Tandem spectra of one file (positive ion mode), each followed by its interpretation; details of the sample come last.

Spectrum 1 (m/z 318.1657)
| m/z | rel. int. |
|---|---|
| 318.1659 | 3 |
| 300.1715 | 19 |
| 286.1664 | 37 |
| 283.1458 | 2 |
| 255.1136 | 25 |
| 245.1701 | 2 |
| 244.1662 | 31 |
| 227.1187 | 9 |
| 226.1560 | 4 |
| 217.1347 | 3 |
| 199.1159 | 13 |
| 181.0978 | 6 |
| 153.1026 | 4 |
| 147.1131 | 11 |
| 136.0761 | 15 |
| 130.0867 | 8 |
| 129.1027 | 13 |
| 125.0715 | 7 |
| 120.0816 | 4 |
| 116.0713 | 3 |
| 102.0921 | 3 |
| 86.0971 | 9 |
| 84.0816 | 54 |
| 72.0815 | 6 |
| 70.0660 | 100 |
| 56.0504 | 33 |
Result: Neutral losses: C2H2O3 to 244.1662. Fragments with one fitting formula: 147.1131 C6H15N2O2+, 136.0761 C8H10NO+, 130.0867 C6H12NO2+, 129.1027 C6H13N2O+, 125.0715 C6H9N2O+, 86.0971 C5H12N+, 84.0816 C5H10N+, 72.0815 C4H10N+. Retention time: 4.5 min.

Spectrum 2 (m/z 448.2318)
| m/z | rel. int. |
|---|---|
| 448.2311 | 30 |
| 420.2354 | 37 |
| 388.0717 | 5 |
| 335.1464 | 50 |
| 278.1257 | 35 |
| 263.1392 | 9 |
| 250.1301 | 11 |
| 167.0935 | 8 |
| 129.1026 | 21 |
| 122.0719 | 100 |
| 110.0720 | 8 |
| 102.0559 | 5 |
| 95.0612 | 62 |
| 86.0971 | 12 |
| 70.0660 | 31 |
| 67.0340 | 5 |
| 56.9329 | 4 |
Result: Fragments with one fitting formula: 167.0935 C7H11N4O+, 129.1026 C6H13N2O+, 122.0719 C6H8N3+, 110.0720 C5H8N3+, 95.0612 C5H7N2+, 86.0971 C5H12N+. Retention time: 4.4 min.

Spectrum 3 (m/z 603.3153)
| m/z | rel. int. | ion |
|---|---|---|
| 603.3151 | 34 | C29H43N6O8+ precursor |
| 407.1954 | 6 |  |
| 244.1299 | 100 | C10H18N3O4+ |
| 227.1021 | 7 |  |
| 198.1674 | 6 |  |
| 197.1288 | 10 | C10H17N2O2+ |
| 169.1339 | 11 | C9H17N2O+ |
| 169.0845 | 7 |  |
| 147.0768 | 12 | C5H11N2O3+ |
| 136.0763 | 12 | C8H10NO+ |
| 96.0349 | 5 |  |
| 72.0390 | 6 |  |
| 70.0660 | 51 | C4H8N+ |
| 56.9499 | 5 |  |
Result: Tentatively CC(C)C(N)C(=O)N1CCCC1C(=O)NC(Cc1ccc(O)cc1)C(=O)N1CCCC1C(=O)NC(CCC(N)=O)C(=O)O or a related isomer (C29H42N6O8, [M+H]+). Class: Polypeptides. Retention time: 4.5 min.
Chance of each structure for C29H42N6O8 [M+H]+: CC(C)C(N)C(=O)N1CCCC1C(=O)NC(Cc1ccc(O)cc1)C(=O)N1CCCC1C(=O)NC(CCC(N)=O)C(=O)O (0.52); something else (0.48)

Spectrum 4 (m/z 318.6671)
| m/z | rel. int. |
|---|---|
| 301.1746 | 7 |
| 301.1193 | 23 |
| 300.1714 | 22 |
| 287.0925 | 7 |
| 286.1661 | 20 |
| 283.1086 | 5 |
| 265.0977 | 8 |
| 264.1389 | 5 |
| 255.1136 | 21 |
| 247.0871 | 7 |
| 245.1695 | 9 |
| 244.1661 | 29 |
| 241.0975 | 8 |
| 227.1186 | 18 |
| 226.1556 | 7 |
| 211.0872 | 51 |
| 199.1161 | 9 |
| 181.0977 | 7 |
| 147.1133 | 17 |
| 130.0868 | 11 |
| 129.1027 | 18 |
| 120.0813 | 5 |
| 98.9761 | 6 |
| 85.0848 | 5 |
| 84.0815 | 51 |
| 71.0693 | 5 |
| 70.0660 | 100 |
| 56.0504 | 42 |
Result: Fragments with one fitting formula: 84.0815 C5H10N+. Retention time: 4.6 min.

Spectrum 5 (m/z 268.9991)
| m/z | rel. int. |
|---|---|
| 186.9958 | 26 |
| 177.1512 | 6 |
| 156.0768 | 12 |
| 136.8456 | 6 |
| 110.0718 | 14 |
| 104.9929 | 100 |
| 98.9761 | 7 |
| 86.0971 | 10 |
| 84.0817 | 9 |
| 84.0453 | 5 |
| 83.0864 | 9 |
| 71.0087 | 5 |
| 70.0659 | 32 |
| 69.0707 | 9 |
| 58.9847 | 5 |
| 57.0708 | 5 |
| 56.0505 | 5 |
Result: Probably not a sample metabolite as such: salt cluster ion, C6H9O6Na4+. Retention time: 4.5 min.

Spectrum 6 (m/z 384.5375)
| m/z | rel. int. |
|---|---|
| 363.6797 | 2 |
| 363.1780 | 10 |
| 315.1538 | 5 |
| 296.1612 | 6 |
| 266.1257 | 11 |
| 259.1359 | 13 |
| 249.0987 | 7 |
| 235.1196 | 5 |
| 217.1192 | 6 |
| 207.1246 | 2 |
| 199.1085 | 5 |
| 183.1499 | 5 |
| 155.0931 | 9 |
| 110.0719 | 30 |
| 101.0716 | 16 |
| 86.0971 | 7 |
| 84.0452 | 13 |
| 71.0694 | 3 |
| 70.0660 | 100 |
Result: Fragments with one fitting formula: 155.0931 C6H11N4O+, 110.0719 C5H8N3+, 101.0716 C4H9N2O+, 86.0971 C5H12N+, 84.0452 C4H6NO+. Retention time: 4.6 min.

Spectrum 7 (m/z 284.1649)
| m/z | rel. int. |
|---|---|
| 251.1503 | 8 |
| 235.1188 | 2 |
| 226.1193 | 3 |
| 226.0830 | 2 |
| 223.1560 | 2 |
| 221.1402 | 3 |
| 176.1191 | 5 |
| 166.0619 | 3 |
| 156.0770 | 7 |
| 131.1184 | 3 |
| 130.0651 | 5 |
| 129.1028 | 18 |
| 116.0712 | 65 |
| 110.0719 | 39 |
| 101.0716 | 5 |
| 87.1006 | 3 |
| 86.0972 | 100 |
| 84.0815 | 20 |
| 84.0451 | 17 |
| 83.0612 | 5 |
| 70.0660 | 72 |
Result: Fragments with one fitting formula: 110.0719 C5H8N3+, 86.0972 C5H12N+, 84.0815 C5H10N+, 84.0451 C4H6NO+. Retention time: 4.7 min.

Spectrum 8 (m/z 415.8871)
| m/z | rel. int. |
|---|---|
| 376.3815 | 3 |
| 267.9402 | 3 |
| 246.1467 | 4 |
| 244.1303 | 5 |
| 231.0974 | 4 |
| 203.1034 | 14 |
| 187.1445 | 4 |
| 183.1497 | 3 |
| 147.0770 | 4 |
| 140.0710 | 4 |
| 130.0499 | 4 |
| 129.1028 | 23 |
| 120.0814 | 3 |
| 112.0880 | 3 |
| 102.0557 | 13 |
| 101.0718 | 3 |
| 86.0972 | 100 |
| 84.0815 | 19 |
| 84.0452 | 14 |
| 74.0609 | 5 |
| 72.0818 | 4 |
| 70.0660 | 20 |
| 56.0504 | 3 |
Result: Fragments with one fitting formula: 129.1028 C6H13N2O+, 102.0557 C4H8NO2+, 86.0972 C5H12N+, 84.0815 C5H10N+, 84.0452 C4H6NO+. Retention time: 4.5 min.

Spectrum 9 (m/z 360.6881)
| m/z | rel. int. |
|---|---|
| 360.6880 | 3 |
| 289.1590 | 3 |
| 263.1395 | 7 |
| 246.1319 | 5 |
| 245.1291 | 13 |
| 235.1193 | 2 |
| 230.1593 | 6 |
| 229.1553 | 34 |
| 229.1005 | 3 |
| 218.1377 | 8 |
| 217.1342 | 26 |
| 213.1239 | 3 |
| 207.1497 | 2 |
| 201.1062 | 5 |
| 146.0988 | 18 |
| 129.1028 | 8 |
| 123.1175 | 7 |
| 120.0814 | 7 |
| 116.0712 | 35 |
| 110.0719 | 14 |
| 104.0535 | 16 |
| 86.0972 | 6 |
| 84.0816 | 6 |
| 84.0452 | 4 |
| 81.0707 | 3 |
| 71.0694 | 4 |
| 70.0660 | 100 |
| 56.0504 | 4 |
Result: Fragments with one fitting formula: 129.1028 C6H13N2O+, 123.1175 C9H15+, 120.0814 C8H10N+, 116.0712 C5H10NO2+, 110.0719 C5H8N3+, 86.0972 C5H12N+, 84.0816 C5H10N+. Retention time: 4.7 min.

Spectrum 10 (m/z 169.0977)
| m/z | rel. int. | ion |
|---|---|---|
| 169.0976 | 59 | C8H13N2O2+ precursor |
| 155.0298 | 55 |  |
| 144.9978 | 11 |  |
| 141.1389 | 10 |  |
| 141.1026 | 100 | C7H13N2O+ (CO lost) |
| 137.0193 | 11 |  |
| 136.9545 | 3 |  |
| 124.1126 | 15 |  |
| 113.1079 | 93 | C6H13N2+ (C2O2 lost) |
| 104.9638 | 3 |  |
| 99.0560 | 30 | C4H7N2O+ (C4H6O lost) |
| 96.0815 | 7 | C6H10N+ (C2H3NO2 lost) |
| 86.0972 | 3 |  |
| 82.0659 | 9 | C5H8N+ (C3H5NO2 lost) |
| 72.0816 | 28 | C4H10N+ (C4H3NO2 lost) |
| 72.0453 | 3 |  |
| 70.0660 | 32 | C4H8N+ (C4H5NO2 lost) |
| 55.0552 | 3 |  |
Result: Likely formula C8H12N2O2 ([M+H]+, ion C8H13N2O2+). Retention time: 4.6 min.
Chance of each structure for C8H12N2O2 [M+H]+: Cyclo(-Ala-Pro), CC1N=C(O)C2CCCN2C1=O (0.45); something else (0.55)

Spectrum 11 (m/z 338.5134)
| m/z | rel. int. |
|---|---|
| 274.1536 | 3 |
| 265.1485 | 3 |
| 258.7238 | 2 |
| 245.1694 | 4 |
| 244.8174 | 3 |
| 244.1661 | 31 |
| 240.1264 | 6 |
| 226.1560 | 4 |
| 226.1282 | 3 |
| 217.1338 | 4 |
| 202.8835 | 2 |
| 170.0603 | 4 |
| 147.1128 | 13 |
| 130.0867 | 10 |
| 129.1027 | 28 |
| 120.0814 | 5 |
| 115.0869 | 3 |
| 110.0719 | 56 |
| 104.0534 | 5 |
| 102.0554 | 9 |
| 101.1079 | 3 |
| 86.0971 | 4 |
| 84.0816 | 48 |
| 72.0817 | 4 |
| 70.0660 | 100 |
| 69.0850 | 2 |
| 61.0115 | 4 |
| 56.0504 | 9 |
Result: Fragments with one fitting formula: 130.0867 C6H12NO2+, 129.1027 C6H13N2O+, 110.0719 C5H8N3+, 102.0554 C4H8NO2+, 84.0816 C5H10N+. Retention time: 4.6 min.

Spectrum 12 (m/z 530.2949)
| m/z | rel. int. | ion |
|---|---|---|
| 530.2964 | 10 | C22H40N7O8+ precursor |
| 384.2254 | 17 | C17H30N5O5+ |
| 352.8239 | 6 |  |
| 312.1555 | 6 |  |
| 291.3431 | 6 |  |
| 288.0756 | 5 |  |
| 285.9579 | 6 |  |
| 270.1822 | 6 | C13H24N3O3+ |
| 261.1200 | 64 | C9H17N4O5+ |
| 259.7468 | 5 |  |
| 244.0931 | 39 | C9H14N3O5+ |
| 227.0668 | 9 | C9H11N2O5+ |
| 226.0835 | 11 |  |
| 214.1192 | 6 | C9H16N3O3+ |
| 202.0833 | 8 | C7H12N3O4+ |
| 171.1134 | 10 | C8H15N2O2+ |
| 157.0977 | 11 | C7H13N2O2+ |
| 147.0769 | 32 | C5H11N2O3+ |
| 133.0611 | 10 | C4H9N2O3+ |
| 132.0153 | 5 |  |
| 130.0508 | 5 | C5H8NO3+ |
| 129.1028 | 11 | C6H13N2O+ |
| 101.0716 | 7 | C4H9N2O+ |
| 86.0972 | 37 | C5H12N+ |
| 72.0817 | 100 | C4H10N+ |
| 70.0661 | 9 | C4H8N+ |
Result: Tentatively CCC(C)C(N)C(=O)NCC(=O)NC(C(=O)NC(CC(N)=O)C(=O)NC(CCC(N)=O)C(=O)O)C(C)C or a related isomer (C22H39N7O8, [M+H]+). Class: Polypeptides. Retention time: 4.4 min.
Chance of each structure for C22H39N7O8 [M+H]+: CCC(C)C(N)C(=O)NCC(=O)NC(C(=O)NC(CC(N)=O)C(=O)NC(CCC(N)=O)C(=O)O)C(C)C (0.31); something else (0.69)

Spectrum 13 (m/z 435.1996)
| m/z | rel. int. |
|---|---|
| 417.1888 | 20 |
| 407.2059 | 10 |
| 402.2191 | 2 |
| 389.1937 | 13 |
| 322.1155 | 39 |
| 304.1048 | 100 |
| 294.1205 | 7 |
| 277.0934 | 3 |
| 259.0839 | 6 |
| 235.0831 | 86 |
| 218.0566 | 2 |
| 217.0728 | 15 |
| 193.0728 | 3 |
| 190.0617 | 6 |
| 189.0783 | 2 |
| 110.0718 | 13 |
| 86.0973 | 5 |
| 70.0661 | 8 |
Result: Candidate ion formulas, none certain: C19H27N6O6+, score 0.69. Top candidate: [M+H]+ of C19H26N6O6. Assuming C19H27N6O6+: assigned ions: 417.1888 C19H25N6O5+, 407.2059 C18H27N6O5+, 389.1937 C18H25N6O4+, 322.1155 C13H16N5O5+, 304.1048 C13H14N5O4+, 294.1205 C12H16N5O4+, 259.0839 C12H11N4O3+, 235.0831 C10H11N4O3+, 217.0728 C10H9N4O2+, 190.0617 C9H8N3O2+, 110.0718 C5H8N3+, 86.0973 C5H12N+, 70.0661 C4H8N+. Neutral losses: H2O to 417.1888, CH2O2 to 389.1937. Retention time: 4.7 min.

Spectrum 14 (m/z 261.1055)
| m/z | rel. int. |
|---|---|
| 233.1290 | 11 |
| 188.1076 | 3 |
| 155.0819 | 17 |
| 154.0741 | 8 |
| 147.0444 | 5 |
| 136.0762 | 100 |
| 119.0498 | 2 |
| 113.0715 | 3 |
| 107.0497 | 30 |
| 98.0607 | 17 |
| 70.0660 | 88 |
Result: Fragments with one fitting formula: 136.0762 C8H10NO+, 107.0497 C7H7O+, 98.0607 C5H8NO+. Retention time: 4.6 min.

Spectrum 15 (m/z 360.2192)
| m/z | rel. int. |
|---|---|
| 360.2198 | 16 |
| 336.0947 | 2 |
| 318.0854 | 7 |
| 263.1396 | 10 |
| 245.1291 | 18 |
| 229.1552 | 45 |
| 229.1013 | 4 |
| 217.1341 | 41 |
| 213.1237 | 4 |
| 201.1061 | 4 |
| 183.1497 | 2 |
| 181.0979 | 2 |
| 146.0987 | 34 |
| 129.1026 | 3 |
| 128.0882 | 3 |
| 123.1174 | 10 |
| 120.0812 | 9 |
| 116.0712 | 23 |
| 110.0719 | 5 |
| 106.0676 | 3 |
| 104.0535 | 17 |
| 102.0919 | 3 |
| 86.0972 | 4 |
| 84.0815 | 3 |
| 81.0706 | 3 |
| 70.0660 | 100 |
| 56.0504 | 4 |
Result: Fragments with one fitting formula: 123.1174 C9H15+, 120.0812 C8H10N+, 116.0712 C5H10NO2+, 110.0719 C5H8N3+. Retention time: 4.7 min.

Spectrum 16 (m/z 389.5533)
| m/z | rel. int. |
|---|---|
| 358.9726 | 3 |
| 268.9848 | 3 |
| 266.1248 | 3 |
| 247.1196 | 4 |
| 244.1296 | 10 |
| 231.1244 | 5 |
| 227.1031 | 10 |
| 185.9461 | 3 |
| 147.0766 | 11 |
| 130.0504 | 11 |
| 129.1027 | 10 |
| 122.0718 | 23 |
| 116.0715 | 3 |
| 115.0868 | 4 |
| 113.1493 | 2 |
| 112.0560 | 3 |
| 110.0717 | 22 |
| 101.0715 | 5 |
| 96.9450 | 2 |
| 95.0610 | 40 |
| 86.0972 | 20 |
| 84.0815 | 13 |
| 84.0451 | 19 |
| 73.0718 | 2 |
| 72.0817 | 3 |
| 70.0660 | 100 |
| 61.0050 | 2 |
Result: Fragments with one fitting formula: 147.0766 C5H11N2O3+, 130.0504 C5H8NO3+, 129.1027 C6H13N2O+, 122.0718 C6H8N3+, 110.0717 C5H8N3+, 101.0715 C4H9N2O+, 95.0610 C5H7N2+, 86.0972 C5H12N+, 84.0815 C5H10N+, 84.0451 C4H6NO+. Retention time: 4.6 min.

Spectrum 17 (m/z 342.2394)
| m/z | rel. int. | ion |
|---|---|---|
| 342.2391 | 14 | C17H32N3O4+ precursor |
| 268.0152 | 3 |  |
| 229.1553 | 100 | C11H21N2O3+ |
| 217.1341 | 3 |  |
| 211.1446 | 10 | C11H19N2O2+ |
| 195.1499 | 3 |  |
| 195.1136 | 3 |  |
| 183.1496 | 20 | C10H19N2O+ |
| 167.1547 | 3 |  |
| 144.0812 | 3 |  |
| 132.1022 | 2 |  |
| 126.0555 | 3 |  |
| 120.0814 | 13 | C8H10N+ |
| 116.0714 | 4 |  |
| 110.0721 | 6 | C5H8N3+ |
| 98.0608 | 7 | C5H8NO+ |
| 86.0973 | 27 | C5H12N+ |
| 84.0815 | 3 |  |
| 70.0660 | 95 | C4H8N+ |
Result: Likely formula C17H31N3O4 ([M+H]+, ion C17H32N3O4+). Class: Carboxylic acids and derivatives. Retention time: 4.5 min.
Chance of each structure for C17H31N3O4 [M+H]+: diprotin A, CCC(C)C(N)C(=O)N1CCCC1C(=O)NC(C(=O)O)C(C)CC (0.13); Ile-Leu-Pro, CCC(C)C(N)C(=O)NC(CC(C)C)C(=O)N1CCCC1C(=O)O (0.05); Ile-Ile-Pro, CCC(C)C(N)C(=O)NC(C(=O)N1CCCC1C(=O)O)C(C)CC (0.04); something else (0.78)

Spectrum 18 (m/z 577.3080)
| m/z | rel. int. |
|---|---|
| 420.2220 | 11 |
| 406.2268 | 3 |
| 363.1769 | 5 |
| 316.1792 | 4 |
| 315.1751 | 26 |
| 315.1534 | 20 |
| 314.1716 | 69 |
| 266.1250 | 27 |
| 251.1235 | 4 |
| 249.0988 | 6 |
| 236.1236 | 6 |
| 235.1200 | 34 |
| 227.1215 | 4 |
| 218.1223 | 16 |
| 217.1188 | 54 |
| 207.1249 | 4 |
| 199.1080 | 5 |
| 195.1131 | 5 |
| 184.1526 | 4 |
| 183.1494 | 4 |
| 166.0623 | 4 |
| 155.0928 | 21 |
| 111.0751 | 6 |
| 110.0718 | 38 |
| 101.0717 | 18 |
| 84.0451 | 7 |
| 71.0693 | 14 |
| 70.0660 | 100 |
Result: Fragments with one fitting formula: 110.0718 C5H8N3+, 101.0717 C4H9N2O+, 84.0451 C4H6NO+. Retention time: 4.7 min.

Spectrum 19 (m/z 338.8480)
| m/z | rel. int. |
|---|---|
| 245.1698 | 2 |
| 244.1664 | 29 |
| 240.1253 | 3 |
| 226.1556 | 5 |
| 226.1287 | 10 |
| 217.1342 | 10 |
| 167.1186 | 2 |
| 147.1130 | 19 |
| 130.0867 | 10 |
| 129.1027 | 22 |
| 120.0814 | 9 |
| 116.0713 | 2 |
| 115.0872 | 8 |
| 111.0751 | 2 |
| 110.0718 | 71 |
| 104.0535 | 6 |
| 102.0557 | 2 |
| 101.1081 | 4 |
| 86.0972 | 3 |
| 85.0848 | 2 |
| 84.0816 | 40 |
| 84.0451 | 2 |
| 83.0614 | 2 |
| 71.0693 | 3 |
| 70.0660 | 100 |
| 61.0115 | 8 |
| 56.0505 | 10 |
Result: Fragments with one fitting formula: 130.0867 C6H12NO2+, 129.1027 C6H13N2O+, 120.0814 C8H10N+, 115.0872 C5H11N2O+, 110.0718 C5H8N3+, 84.0816 C5H10N+. Retention time: 4.7 min.

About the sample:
Species: Yokenella regensburgei
Instrument: Q Exactive
Preparation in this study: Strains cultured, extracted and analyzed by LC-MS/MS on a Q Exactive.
Strain: BAC068
Data set: Tiny Earth JGI strains Batch 1
Accession: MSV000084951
